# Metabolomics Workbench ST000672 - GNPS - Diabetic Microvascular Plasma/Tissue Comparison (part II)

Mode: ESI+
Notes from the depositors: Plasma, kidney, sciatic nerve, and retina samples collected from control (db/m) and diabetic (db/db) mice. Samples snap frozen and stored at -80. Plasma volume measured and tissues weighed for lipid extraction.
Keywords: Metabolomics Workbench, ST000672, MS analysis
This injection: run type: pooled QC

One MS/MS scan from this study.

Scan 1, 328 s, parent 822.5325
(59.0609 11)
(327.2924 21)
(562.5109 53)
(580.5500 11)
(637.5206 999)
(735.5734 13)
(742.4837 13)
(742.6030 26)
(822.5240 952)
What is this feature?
Ion formula probably C45H77NO10P+. A better scan would help confirm this.
